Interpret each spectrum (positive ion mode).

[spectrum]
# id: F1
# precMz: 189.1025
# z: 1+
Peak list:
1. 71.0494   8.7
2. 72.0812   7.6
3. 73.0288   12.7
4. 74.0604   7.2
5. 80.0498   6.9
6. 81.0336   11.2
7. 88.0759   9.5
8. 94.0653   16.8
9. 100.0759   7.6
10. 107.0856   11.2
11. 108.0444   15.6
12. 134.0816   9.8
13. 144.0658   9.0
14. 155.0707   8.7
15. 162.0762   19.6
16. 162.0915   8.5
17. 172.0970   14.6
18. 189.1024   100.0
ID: Ion formula probably C11H13N2O+. Possibly formed in the source. Retention time: 184 s.

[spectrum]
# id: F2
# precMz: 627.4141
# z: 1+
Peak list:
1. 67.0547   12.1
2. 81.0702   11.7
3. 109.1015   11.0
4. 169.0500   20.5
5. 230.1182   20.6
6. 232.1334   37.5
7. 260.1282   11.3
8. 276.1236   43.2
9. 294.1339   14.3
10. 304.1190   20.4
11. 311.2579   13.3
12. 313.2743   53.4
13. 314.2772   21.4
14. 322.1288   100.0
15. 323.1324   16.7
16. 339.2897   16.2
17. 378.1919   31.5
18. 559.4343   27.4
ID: Low-mass fragments fit 169.0500 C8H9O4+, 109.1015 C8H13+, 81.0702 C6H9+, 67.0547 C5H7+. Retention time: 408 s.

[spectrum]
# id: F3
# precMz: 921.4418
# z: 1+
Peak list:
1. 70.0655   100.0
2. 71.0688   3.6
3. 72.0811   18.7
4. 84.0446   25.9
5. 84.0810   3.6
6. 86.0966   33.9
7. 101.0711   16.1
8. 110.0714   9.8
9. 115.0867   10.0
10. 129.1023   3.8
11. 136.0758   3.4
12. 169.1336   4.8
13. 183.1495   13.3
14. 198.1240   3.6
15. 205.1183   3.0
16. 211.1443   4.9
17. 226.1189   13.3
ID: Low-mass fragments fit 115.0867 C5H11N2O+, 110.0714 C5H8N3+, 101.0711 C4H9N2O+, 86.0966 C5H12N+, 84.0446 C4H6NO+, 72.0811 C4H10N+, 70.0655 C4H8N+. Possible markers: 86.0966 (leucine or isoleucine immonium), 84.0446 (glutamate or glutamine fragment), 70.0655 (proline immonium). Retention time: 245 s.

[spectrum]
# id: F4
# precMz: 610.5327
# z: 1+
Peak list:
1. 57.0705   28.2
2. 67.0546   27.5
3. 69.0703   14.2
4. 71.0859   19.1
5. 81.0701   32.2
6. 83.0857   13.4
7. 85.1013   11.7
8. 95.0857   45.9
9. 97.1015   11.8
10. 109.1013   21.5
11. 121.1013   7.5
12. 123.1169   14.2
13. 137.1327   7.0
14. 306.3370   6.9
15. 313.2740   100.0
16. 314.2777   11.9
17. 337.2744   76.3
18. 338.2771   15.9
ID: Low-mass fragments fit 137.1327 C10H17+, 123.1169 C9H15+, 121.1013 C9H13+, 109.1013 C8H13+, 97.1015 C7H13+, 95.0857 C7H11+, 85.1013 C6H13+, 83.0857 C6H11+, 81.0701 C6H9+, 71.0859 C5H11+, 69.0703 C5H9+, 67.0546 C5H7+. Retention time: 462 s.

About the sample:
Source: Homo sapiens
Acquired on: Q Exactive
Material: human milk
